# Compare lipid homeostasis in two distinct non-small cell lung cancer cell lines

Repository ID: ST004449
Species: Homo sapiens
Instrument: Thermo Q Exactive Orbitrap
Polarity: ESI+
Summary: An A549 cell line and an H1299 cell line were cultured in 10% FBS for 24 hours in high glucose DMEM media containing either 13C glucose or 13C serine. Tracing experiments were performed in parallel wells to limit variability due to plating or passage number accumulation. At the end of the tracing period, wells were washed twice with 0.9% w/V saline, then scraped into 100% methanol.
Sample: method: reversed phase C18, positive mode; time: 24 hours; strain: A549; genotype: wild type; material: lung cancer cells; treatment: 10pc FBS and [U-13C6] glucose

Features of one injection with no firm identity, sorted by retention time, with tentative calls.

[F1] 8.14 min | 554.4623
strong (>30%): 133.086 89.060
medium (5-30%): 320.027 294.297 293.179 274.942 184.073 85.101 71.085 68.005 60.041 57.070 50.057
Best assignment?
[M+NH4]+ of C29H60O8; a weak lead is CCCCCCCCCCCCCCCOCCOCCOCCOCCOCCOCCOCCO or something close to it.
Possible structures for C29H60O8 [M+NH4]+ (probability): CCCCCCCCCCCCCCCOCCOCCOCCOCCOCCOCCOCCO (0.52); CC(C)CCCC(C)CCCC(C)CCOCCOCCOCCOCCOCCOCCOCCO (0.04); not listed (0.44)

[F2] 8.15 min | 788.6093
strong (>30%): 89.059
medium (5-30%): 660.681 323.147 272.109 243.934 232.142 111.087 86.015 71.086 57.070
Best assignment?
Assigned ions: 89.059 C4H9O2+, 71.086 C5H11+, 57.070 C4H9+. Best ion formula, uncertain: C40H86NO13+.
Possible structures for C40H82O13 [M+NH4]+ (probability): CCCCCCCCCCCCCCCCOCCOCCOCCOCCOCCOCCOCCOCCOCCOCCOCCOCCO (0.22); CCCCCCCCOCCOCCOCCOCCOCCOCCOCCOCCOCCOCCOCCOCCOCCCCCCCC (0.03); not listed (0.75)

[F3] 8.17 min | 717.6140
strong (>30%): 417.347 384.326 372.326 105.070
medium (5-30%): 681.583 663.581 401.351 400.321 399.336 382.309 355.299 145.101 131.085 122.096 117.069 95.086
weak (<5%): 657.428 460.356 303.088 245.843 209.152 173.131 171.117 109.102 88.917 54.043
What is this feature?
Ranked ion formulas (unconfirmed): C44H81N2O5+, score 0.46. By mass alone: 145.101 C11H13+, 131.085 C10H11+, 122.096 C8H12N+, 117.069 C9H9+, 105.070 C8H9+, 95.086 C7H11+.

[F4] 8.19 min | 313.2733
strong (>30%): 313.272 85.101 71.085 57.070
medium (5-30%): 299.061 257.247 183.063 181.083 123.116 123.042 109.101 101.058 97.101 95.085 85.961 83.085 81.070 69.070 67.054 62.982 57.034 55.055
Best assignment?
Main product ions: 95.085 C7H11+, 85.101 C6H13+, 71.085 C5H11+, 57.070 C4H9+. Likely the lipid MG 16:0 (C19H38O4, [M+H-H2O]+).

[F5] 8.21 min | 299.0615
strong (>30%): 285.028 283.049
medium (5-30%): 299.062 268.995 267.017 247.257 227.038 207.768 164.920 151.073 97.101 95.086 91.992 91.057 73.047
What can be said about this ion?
By mass alone: 97.101 C7H13+, 95.086 C7H11+.

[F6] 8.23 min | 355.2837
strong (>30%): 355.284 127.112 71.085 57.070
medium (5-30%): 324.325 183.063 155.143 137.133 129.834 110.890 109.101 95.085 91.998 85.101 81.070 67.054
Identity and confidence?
Fragment formulas: 127.112 C8H15O+, 57.070 C4H9+. Ion formula C21H39O4+; adduct and structure open. Class: Glycerolipids.

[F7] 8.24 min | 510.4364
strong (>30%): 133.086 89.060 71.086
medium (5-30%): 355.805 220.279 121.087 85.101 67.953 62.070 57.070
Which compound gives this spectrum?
Fragment formulas: 71.086 C5H11+, 57.070 C4H9+. [M+NH4]+ of C27H56O7; a weak lead is CCCCCCCCCCCCCCCOCCOCCOCCOCCOCCOCCO or something close to it. Class: Organooxygen compounds.
Possible structures for C27H56O7 [M+NH4]+ (probability): CCCCCCCCCCCCCCCOCCOCCOCCOCCOCCOCCO (0.45); not listed (0.55)

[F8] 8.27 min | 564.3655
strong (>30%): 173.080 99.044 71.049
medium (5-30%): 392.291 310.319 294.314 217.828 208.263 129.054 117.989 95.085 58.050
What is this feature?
Fragments: 392.291 C20H43NO4P+, 294.314 C20H40N+, 173.080 C8H13O4+, 129.054 C6H9O3+, 99.044 C5H7O2+, 71.049 C4H7O+. Best ion formula, uncertain: C28H55NO8P+.

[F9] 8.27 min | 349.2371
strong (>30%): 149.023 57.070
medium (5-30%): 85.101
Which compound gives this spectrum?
Fragment formulas: 149.023 C8H5O3+, 85.101 C6H13+, 57.070 C4H9+. [M+H]+ of C21H32O4; a weak lead is 2-O-(8-methylnonyl) 1-O-propyl benzene-1,2-dicarboxylate, CCCOC(=O)c1ccccc1C(=O)OCCCCCCCC(C)C or something close to it. Class: Benzene and substituted derivatives.

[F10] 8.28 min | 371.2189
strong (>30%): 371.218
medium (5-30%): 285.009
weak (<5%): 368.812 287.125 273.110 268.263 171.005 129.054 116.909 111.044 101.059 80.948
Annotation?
Fragments: 287.125 C15H20NaO4+, 101.059 C5H9O2+. Best ion formula, uncertain: C21H32NaO4+.

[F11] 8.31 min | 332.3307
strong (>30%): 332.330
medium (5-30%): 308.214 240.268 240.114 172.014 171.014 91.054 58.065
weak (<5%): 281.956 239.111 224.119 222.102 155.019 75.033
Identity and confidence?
Assigned ions: 240.268 C16H34N+, 91.054 C7H7+. [M]+ of C23H42N; a weak lead is Benzyl-dimethyl-tetradecylammonium, CCCCCCCCCCCCCC[N+](C)(C)Cc1ccccc1 or something close to it.

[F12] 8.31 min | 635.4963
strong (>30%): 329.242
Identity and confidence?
Ranked ion formulas (unconfirmed): C37H67N2O6+, score 0.09.

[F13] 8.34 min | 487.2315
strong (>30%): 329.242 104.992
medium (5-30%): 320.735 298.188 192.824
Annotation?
Ranked ion formulas (unconfirmed): C22H40N4O2PS2+, score 0.21.

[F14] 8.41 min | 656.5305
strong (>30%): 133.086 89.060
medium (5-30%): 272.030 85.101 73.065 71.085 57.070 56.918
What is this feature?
Main product ions: 85.101 C6H13+, 73.065 C4H9O+, 71.085 C5H11+, 57.070 C4H9+. Likely CCCCCCCCCCCCCCCCOCCOCCOCCOCCOCCOCCOCCOCCOCCO or a close isomer (C34H70O10, [M+NH4]+). Class: Organooxygen compounds.
Possible structures for C34H70O10 [M+NH4]+ (probability): CCCCCCCCCCCCCCCCOCCOCCOCCOCCOCCOCCOCCOCCOCCO (0.70); not listed (0.30)

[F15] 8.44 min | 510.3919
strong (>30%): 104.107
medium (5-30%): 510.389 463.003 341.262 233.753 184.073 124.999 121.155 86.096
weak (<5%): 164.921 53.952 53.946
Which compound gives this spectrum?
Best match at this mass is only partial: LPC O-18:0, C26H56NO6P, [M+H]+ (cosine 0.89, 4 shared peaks). By mass alone: 104.107 C5H14NO+, 86.096 C5H12N+.

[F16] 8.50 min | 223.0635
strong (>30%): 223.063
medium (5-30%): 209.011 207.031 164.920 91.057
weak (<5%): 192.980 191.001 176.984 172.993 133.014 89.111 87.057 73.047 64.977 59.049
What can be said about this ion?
Reads as siloxane background ion.

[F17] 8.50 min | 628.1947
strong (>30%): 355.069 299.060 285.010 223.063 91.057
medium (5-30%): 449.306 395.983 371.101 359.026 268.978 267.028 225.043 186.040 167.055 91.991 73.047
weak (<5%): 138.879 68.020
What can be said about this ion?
Reads as siloxane background ion.

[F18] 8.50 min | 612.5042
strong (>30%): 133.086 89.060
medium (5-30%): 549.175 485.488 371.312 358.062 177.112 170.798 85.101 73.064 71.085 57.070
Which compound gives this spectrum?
Fragment formulas: 71.085 C5H11+, 57.070 C4H9+. [M+NH4]+ of C32H66O9; a weak lead is CCCCCCCCCCCCCCCCOCCOCCOCCOCCOCCOCCOCCOCCO or something close to it. Class: Organooxygen compounds.
Possible structures for C32H66O9 [M+NH4]+ (probability): CCCCCCCCCCCCCCCCOCCOCCOCCOCCOCCOCCOCCOCCO (0.67); not listed (0.33)

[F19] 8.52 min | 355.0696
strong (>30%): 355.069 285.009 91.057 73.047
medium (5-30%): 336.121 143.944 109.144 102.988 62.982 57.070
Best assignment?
Reads as siloxane background ion.
